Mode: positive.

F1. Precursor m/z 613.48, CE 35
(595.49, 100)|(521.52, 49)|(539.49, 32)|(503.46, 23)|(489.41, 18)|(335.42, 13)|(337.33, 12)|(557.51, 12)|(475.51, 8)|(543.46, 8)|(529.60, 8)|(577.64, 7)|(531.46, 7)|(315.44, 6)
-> Ion formula probably C39H65O5+. This spectrum alone may not be enough to confirm it. It comes off at 45.4 min.

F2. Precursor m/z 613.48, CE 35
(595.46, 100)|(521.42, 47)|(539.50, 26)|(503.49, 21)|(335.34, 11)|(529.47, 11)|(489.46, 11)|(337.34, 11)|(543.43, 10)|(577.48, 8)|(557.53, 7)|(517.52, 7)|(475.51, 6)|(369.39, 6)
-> Ion formula probably C39H65O5+. This spectrum alone may not be enough to confirm it. It comes off at 45.2 min.

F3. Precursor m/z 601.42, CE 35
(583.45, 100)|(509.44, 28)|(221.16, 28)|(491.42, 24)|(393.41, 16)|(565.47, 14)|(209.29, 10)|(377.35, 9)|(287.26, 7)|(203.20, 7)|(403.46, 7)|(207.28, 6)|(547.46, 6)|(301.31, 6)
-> Ion formula probably C40H57O4+. This spectrum alone may not be enough to confirm it. It comes off at 45.9 min.

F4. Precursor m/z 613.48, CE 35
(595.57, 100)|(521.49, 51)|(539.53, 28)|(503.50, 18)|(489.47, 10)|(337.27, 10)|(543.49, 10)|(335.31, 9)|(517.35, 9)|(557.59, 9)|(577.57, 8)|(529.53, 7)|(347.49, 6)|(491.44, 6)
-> Ion formula probably C39H65O5+. This spectrum alone may not be enough to confirm it. It comes off at 45.5 min.

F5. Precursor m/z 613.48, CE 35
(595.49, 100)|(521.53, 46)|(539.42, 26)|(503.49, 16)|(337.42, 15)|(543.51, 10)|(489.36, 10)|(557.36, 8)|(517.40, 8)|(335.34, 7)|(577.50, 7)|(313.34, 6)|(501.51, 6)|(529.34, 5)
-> Ion formula probably C39H65O5+. This spectrum alone may not be enough to confirm it. It comes off at 45.6 min.

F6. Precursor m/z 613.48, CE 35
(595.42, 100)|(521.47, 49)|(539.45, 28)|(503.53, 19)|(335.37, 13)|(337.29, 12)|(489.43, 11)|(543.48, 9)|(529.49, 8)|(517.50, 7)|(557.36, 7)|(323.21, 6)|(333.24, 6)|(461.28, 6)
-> Ion formula probably C39H65O5+. This spectrum alone may not be enough to confirm it. It comes off at 45.3 min.

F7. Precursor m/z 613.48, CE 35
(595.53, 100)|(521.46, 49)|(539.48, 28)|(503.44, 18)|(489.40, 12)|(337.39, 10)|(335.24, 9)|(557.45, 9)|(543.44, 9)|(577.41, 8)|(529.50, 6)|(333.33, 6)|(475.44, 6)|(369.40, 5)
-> Ion formula probably C39H65O5+. This spectrum alone may not be enough to confirm it. It comes off at 45.2 min.

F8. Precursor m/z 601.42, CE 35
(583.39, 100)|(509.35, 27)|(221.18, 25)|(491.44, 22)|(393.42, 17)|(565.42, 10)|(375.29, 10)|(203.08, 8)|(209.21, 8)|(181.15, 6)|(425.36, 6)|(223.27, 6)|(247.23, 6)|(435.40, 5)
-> Ion formula probably C40H57O4+. This spectrum alone may not be enough to confirm it. It comes off at 45.7 min.

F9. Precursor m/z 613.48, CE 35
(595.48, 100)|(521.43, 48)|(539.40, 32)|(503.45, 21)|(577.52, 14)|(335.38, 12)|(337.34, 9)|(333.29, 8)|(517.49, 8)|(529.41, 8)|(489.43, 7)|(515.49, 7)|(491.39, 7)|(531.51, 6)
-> Ion formula probably C39H65O5+. This spectrum alone may not be enough to confirm it. It comes off at 45.1 min.

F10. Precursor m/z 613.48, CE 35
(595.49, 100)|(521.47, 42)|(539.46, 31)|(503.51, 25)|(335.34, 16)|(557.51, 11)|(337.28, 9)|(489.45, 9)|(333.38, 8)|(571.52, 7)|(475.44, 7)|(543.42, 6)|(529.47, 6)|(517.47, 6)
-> Ion formula probably C39H65O5+. This spectrum alone may not be enough to confirm it. It comes off at 45.4 min.

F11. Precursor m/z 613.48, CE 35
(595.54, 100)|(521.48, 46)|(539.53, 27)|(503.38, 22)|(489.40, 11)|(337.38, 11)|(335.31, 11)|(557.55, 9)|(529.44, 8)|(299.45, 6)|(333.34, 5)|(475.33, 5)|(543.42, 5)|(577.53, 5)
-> Ion formula probably C39H65O5+. This spectrum alone may not be enough to confirm it. It comes off at 45.1 min.

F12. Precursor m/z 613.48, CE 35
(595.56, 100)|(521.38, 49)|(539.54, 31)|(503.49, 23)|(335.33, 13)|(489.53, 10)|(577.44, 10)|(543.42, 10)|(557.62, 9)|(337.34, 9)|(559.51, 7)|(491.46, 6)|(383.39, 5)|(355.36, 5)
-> Ion formula probably C39H65O5+. This spectrum alone may not be enough to confirm it. It comes off at 45.5 min.

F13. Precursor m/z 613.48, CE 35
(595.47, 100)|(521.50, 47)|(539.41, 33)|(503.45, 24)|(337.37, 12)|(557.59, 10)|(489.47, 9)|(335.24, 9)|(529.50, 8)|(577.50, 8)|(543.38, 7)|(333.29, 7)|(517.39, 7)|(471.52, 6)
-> Ion formula probably C39H65O5+. It comes off at 45.6 min.

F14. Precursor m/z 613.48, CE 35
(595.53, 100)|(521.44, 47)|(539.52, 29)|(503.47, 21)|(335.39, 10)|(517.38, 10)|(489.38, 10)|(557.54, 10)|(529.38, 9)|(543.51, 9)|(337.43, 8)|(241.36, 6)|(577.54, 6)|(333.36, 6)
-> Ion formula probably C39H65O5+. This spectrum alone may not be enough to confirm it. It comes off at 45.4 min.

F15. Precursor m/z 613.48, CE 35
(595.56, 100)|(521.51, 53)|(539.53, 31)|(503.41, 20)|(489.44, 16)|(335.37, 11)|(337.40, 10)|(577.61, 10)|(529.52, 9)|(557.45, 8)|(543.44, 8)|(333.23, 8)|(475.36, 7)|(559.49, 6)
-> Ion formula probably C39H65O5+. This spectrum alone may not be enough to confirm it. It comes off at 45.3 min.

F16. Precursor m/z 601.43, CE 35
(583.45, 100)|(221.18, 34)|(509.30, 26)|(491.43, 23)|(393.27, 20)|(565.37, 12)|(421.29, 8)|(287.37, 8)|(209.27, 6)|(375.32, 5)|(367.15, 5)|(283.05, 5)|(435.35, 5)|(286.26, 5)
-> Ion formula probably C40H57O4+. This spectrum alone may not be enough to confirm it. It comes off at 45.8 min.

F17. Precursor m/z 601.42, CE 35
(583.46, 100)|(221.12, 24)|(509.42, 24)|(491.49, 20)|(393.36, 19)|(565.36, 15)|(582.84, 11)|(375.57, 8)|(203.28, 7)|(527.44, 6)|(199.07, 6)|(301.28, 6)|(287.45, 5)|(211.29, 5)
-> Ion formula probably C40H57O4+. This spectrum alone may not be enough to confirm it. It comes off at 45.8 min.

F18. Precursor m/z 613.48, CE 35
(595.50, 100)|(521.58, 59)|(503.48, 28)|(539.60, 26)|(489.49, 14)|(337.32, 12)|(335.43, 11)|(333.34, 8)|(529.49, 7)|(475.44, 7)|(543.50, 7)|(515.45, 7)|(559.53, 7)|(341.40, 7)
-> Ion formula probably C39H65O5+. This spectrum alone may not be enough to confirm it. It comes off at 45.8 min.

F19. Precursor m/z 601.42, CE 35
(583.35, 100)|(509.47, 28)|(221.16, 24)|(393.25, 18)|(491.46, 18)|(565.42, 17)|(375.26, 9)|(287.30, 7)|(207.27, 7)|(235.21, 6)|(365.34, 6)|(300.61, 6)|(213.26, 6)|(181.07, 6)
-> Ion formula probably C40H57O4+. This spectrum alone may not be enough to confirm it. It comes off at 45.8 min.

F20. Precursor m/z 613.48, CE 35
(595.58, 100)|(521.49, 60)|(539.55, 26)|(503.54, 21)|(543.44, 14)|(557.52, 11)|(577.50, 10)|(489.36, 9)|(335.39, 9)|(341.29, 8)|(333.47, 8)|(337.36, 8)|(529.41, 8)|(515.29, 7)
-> Ion formula probably C39H65O5+. This spectrum alone may not be enough to confirm it. It comes off at 45.1 min.

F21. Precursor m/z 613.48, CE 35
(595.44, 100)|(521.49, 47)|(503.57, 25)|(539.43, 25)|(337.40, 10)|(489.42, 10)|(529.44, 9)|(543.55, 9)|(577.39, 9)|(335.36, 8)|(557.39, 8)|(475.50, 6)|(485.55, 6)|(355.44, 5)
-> Ion formula probably C39H65O5+. This spectrum alone may not be enough to confirm it. It comes off at 45.2 min.

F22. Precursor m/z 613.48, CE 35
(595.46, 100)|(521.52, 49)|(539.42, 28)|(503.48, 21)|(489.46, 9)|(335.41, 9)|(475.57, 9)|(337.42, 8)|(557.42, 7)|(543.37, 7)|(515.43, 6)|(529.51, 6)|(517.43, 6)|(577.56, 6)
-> Ion formula probably C39H65O5+. This spectrum alone may not be enough to confirm it. It comes off at 45.6 min.

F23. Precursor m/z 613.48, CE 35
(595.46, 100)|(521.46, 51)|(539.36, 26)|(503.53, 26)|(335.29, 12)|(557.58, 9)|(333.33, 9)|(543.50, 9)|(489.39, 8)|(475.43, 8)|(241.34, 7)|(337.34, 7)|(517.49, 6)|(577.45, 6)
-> Ion formula probably C39H65O5+. This spectrum alone may not be enough to confirm it. It comes off at 45.4 min.

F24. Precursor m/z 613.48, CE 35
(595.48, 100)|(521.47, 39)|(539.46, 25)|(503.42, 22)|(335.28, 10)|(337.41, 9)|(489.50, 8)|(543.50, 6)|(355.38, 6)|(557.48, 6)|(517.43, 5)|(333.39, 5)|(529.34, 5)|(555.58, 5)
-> Ion formula probably C39H65O5+. This spectrum alone may not be enough to confirm it. It comes off at 45.7 min.

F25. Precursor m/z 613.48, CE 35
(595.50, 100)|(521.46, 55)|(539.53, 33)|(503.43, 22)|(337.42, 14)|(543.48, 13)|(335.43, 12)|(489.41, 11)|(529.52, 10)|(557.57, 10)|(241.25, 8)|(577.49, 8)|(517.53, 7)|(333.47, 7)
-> Ion formula probably C39H65O5+. This spectrum alone may not be enough to confirm it. It comes off at 45.3 min.

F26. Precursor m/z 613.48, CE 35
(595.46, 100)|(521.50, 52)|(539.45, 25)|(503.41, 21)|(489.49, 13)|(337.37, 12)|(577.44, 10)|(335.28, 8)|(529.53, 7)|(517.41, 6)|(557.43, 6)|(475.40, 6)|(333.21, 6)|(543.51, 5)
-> Ion formula probably C39H65O5+. This spectrum alone may not be enough to confirm it. It comes off at 45.7 min.

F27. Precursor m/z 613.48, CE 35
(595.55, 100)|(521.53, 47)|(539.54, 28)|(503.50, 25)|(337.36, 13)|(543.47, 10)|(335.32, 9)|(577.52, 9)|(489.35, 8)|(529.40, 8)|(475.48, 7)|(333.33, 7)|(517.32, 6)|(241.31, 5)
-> Ion formula probably C39H65O5+. This spectrum alone may not be enough to confirm it. It comes off at 45.5 min.

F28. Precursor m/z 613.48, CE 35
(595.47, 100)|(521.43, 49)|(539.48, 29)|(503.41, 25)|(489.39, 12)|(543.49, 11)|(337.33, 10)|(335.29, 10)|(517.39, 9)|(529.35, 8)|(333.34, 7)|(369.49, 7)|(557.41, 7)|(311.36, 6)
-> Ion formula probably C39H65O5+. This spectrum alone may not be enough to confirm it. It comes off at 45.6 min.

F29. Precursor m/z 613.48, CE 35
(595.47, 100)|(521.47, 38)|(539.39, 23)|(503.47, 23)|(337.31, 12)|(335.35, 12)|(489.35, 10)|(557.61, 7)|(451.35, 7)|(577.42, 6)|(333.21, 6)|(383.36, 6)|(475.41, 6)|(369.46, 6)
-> Ion formula probably C39H65O5+. This spectrum alone may not be enough to confirm it. Confidence 0.76. It comes off at 45.7 min.

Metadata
Dataset: Comparison of leaf metabolites among spinach varieties 2
